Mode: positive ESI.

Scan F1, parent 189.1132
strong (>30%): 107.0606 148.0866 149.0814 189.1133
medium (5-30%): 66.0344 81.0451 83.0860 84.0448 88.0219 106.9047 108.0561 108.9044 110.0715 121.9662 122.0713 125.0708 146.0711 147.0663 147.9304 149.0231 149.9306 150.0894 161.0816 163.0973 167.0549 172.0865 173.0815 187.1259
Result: Low-mass fragments fit 173.0815 C8H13O4+, 163.0973 C7H15O4+, 161.0816 C7H13O4+, 149.0814 C6H13O4+, 122.0713 C6H8N3+, 110.0715 C5H8N3+, 108.0561 C5H6N3+, 107.0606 C6H7N2+, 83.0860 C6H11+, 81.0451 C4H5N2+, 66.0344 C4H4N+. No formula scored well. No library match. Retention 18.5 min.

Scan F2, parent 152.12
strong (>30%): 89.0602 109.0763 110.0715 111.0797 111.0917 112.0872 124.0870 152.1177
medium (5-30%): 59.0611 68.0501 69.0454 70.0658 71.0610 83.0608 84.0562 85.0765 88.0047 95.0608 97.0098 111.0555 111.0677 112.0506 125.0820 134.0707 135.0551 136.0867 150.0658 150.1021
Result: Low-mass fragments fit 124.0870 C6H10N3+, 112.0872 C5H10N3+, 111.0917 C6H11N2+, 110.0715 C5H8N3+, 109.0763 C6H9N2+, 95.0608 C5H7N2+, 85.0765 C4H9N2+, 84.0562 C3H6N3+, 83.0608 C4H7N2+, 71.0610 C3H7N2+, 70.0658 C4H8N+, 69.0454 C3H5N2+, 68.0501 C4H6N+. Possible markers: 110.0715 (histidine immonium), 70.0658 (proline immonium). No formula scored well. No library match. Retention 18.5 min.

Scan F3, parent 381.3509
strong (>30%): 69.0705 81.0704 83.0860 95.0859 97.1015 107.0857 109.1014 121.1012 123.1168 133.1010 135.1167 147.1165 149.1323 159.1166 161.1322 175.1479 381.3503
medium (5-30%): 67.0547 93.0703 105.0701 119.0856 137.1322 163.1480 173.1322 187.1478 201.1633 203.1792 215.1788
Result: Low-mass fragments fit 133.1010 C10H13+, 123.1168 C9H15+, 121.1012 C9H13+, 119.0856 C9H11+, 109.1014 C8H13+, 107.0857 C8H11+, 105.0701 C8H9+, 97.1015 C7H13+, 95.0859 C7H11+, 93.0703 C7H9+, 83.0860 C6H11+, 81.0704 C6H9+, 69.0705 C5H9+, 67.0547 C5H7+. No formula scored well. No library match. Retention 18.5 min.

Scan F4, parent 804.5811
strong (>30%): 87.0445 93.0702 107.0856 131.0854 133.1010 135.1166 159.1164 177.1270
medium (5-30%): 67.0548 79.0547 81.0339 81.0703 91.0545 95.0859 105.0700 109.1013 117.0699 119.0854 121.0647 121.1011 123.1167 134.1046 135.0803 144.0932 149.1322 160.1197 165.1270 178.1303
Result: Low-mass fragments fit 131.0854 C10H11+, 123.1167 C9H15+, 121.1011 C9H13+, 121.0647 C8H9O+, 119.0854 C9H11+, 117.0699 C9H9+, 109.1013 C8H13+, 107.0856 C8H11+, 105.0700 C8H9+, 95.0859 C7H11+, 93.0702 C7H9+, 91.0545 C7H7+, 87.0445 C4H7O2+, 81.0703 C6H9+, 81.0339 C5H5O+, 79.0547 C6H7+, 67.0548 C5H7+. No formula scored well. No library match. Retention 18.5 min.

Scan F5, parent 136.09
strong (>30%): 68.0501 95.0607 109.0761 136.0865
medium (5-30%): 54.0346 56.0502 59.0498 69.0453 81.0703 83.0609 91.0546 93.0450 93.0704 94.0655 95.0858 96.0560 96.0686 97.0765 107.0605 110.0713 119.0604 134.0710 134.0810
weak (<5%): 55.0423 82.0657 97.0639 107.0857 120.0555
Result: Low-mass fragments fit 107.0857 C8H11+, 95.0858 C7H11+, 93.0704 C7H9+, 91.0546 C7H7+, 81.0703 C6H9+. Possible markers: 91.0546 (benzyl or tropylium). No formula scored well. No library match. Retention 18.5 min.

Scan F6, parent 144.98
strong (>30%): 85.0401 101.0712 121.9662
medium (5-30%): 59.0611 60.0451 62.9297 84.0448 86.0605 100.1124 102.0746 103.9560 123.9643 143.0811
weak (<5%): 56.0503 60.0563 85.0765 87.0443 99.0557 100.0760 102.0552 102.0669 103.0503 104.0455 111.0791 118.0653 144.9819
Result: No formula scored well. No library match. Retention 18.5 min.

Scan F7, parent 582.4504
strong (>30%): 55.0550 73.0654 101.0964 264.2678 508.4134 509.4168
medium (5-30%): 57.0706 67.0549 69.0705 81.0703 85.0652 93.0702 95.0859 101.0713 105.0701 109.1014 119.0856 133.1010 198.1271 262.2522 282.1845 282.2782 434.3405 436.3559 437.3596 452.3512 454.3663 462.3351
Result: Low-mass fragments fit 119.0856 C9H11+, 109.1014 C8H13+, 105.0701 C8H9+, 101.0964 C6H13O+, 101.0713 C4H9N2O+, 95.0859 C7H11+, 93.0702 C7H9+, 85.0652 C5H9O+, 81.0703 C6H9+, 73.0654 C4H9O+, 69.0705 C5H9+, 67.0549 C5H7+, 57.0706 C4H9+. No formula scored well. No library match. Retention 18.5 min.

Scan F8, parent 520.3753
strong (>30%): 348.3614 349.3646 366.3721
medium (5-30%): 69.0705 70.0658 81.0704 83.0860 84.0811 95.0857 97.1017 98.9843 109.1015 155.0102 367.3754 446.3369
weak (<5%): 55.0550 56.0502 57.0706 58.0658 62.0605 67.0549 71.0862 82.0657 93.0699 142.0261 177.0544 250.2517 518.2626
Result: Low-mass fragments fit 109.1015 C8H13+, 97.1017 C7H13+, 95.0857 C7H11+, 84.0811 C5H10N+, 83.0860 C6H11+, 81.0704 C6H9+, 70.0658 C4H8N+, 69.0705 C5H9+. No formula scored well. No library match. Retention 18.6 min.

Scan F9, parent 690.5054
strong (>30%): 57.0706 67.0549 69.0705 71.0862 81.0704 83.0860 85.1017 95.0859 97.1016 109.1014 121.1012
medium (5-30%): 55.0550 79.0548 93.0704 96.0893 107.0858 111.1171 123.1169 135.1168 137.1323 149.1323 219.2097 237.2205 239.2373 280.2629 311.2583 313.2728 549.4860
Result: Low-mass fragments fit 135.1168 C10H15+, 123.1169 C9H15+, 121.1012 C9H13+, 111.1171 C8H15+, 109.1014 C8H13+, 107.0858 C8H11+, 97.1016 C7H13+, 95.0859 C7H11+, 93.0704 C7H9+, 85.1017 C6H13+, 83.0860 C6H11+, 81.0704 C6H9+, 79.0548 C6H7+, 71.0862 C5H11+, 69.0705 C5H9+, 67.0549 C5H7+. No formula scored well. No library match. Retention 18.6 min.

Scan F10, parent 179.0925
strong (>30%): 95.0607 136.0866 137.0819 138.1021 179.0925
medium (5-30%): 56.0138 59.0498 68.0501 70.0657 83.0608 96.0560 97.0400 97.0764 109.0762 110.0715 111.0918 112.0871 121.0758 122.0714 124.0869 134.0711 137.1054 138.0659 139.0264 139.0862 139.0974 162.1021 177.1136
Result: Low-mass fragments fit 124.0869 C6H10N3+, 122.0714 C6H8N3+, 112.0871 C5H10N3+, 111.0918 C6H11N2+, 110.0715 C5H8N3+, 109.0762 C6H9N2+, 97.0764 C5H9N2+, 97.0400 C4H5N2O+, 96.0560 C4H6N3+, 95.0607 C5H7N2+, 83.0608 C4H7N2+, 70.0657 C4H8N+, 68.0501 C4H6N+, 59.0498 C3H7O+. Possible markers: 110.0715 (histidine immonium). No formula scored well. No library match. Retention 18.6 min.

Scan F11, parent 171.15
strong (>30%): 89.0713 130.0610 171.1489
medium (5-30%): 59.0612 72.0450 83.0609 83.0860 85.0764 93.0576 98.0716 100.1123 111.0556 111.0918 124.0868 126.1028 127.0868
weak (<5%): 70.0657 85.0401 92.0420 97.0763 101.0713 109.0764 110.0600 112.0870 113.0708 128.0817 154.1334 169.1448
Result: Low-mass fragments fit 127.0868 C6H11N2O+, 126.1028 C6H12N3+, 111.0918 C6H11N2+, 101.0713 C4H9N2O+, 100.1123 C6H14N+, 98.0716 C4H8N3+, 89.0713 C3H9N2O+, 85.0764 C4H9N2+, 83.0860 C6H11+, 83.0609 C4H7N2+, 72.0450 C3H6NO+. No formula scored well. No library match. Retention 18.6 min.

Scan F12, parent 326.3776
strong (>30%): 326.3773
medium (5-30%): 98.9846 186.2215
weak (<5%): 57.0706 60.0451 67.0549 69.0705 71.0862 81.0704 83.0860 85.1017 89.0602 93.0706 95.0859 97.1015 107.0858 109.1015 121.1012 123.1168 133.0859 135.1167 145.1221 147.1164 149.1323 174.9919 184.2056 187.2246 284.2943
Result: Low-mass fragments fit 121.1012 C9H13+, 109.1015 C8H13+, 97.1015 C7H13+, 95.0859 C7H11+, 89.0602 C4H9O2+, 85.1017 C6H13+, 83.0860 C6H11+, 81.0704 C6H9+, 71.0862 C5H11+, 69.0705 C5H9+, 67.0549 C5H7+. Possible markers: 89.0602 (polyethylene glycol unit). No formula scored well. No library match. Retention 18.6 min.

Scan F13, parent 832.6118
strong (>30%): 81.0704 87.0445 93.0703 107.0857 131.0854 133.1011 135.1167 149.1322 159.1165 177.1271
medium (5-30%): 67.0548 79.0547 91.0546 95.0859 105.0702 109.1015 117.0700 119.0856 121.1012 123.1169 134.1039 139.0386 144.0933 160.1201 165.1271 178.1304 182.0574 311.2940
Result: Low-mass fragments fit 135.1167 C10H15+, 133.1011 C10H13+, 131.0854 C10H11+, 123.1169 C9H15+, 121.1012 C9H13+, 119.0856 C9H11+, 117.0700 C9H9+, 109.1015 C8H13+, 107.0857 C8H11+, 105.0702 C8H9+, 95.0859 C7H11+, 93.0703 C7H9+, 91.0546 C7H7+, 87.0445 C4H7O2+, 81.0704 C6H9+, 79.0547 C6H7+, 67.0548 C5H7+. No formula scored well. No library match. Retention 18.6 min.

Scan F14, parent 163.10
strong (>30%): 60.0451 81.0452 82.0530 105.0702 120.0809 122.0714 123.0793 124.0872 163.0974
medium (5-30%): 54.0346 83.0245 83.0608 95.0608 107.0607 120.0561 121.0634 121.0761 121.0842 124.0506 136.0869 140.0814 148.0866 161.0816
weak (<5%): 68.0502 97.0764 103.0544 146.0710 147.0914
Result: Possibly a dimer of the ion at 82.0530. Low-mass fragments fit 120.0809 C8H10N+, 120.0561 C6H6N3+, 107.0607 C6H7N2+, 105.0702 C8H9+, 95.0608 C5H7N2+, 83.0608 C4H7N2+, 81.0452 C4H5N2+. Possible markers: 120.0809 (phenylalanine immonium). No formula scored well. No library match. Retention 18.6 min.

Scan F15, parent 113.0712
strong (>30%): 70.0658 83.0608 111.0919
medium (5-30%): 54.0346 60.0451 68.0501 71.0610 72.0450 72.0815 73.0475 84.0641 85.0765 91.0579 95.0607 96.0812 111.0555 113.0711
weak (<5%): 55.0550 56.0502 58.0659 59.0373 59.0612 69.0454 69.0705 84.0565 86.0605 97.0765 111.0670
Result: Low-mass fragments fit 111.0555 C5H7N2O+, 95.0607 C5H7N2+, 85.0765 C4H9N2+, 83.0608 C4H7N2+, 72.0450 C3H6NO+, 71.0610 C3H7N2+, 70.0658 C4H8N+, 68.0501 C4H6N+, 60.0451 C2H6NO+. Possible markers: 70.0658 (proline immonium). No formula scored well. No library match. Retention 18.6 min.

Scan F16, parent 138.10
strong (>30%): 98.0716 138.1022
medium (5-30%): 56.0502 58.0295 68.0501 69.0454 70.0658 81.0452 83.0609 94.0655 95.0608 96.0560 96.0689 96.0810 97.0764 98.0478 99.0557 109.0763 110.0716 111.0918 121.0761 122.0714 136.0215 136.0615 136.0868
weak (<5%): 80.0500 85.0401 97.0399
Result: Low-mass fragments fit 70.0658 C4H8N+. Possible markers: 70.0658 (proline immonium). No formula scored well. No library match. Retention 18.6 min.

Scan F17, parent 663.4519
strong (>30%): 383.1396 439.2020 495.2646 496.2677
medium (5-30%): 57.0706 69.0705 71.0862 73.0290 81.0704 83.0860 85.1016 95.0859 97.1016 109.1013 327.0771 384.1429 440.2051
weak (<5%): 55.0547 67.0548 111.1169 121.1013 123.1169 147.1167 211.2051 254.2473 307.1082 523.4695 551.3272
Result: Low-mass fragments fit 109.1013 C8H13+, 97.1016 C7H13+, 95.0859 C7H11+, 85.1016 C6H13+, 83.0860 C6H11+, 81.0704 C6H9+, 73.0290 C3H5O2+, 71.0862 C5H11+, 69.0705 C5H9+. No formula scored well. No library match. Retention 18.6 min.

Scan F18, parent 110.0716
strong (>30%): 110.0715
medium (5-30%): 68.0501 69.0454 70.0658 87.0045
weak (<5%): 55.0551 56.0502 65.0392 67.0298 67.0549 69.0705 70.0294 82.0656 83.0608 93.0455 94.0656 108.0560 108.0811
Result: Low-mass fragments fit 93.0455 C5H5N2+, 83.0608 C4H7N2+, 82.0656 C5H8N+, 69.0705 C5H9+, 69.0454 C3H5N2+, 68.0501 C4H6N+, 67.0549 C5H7+, 67.0298 C3H3N2+. No formula scored well. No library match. Retention 18.7 min.

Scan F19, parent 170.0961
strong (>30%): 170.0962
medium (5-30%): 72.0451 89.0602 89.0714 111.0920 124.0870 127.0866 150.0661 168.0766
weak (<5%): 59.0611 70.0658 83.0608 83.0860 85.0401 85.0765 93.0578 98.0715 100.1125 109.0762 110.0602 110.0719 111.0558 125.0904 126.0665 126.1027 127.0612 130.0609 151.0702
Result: Low-mass fragments fit 70.0658 C4H8N+. No formula scored well. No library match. Retention 18.7 min.

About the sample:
Organism or sample type: Nostoc punctiforme
Mass spectrometer: Q Exactive
Preparation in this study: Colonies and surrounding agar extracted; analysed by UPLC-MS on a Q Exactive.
Medium: BG11 agar (with nitrogen)
Genotype: pks2 knockout
Strain: ATCC 29133 (PCC 73102)
Extract: colony and surrounding agar
Data set: Nostoc punctiforme ATCC 29133
MassIVE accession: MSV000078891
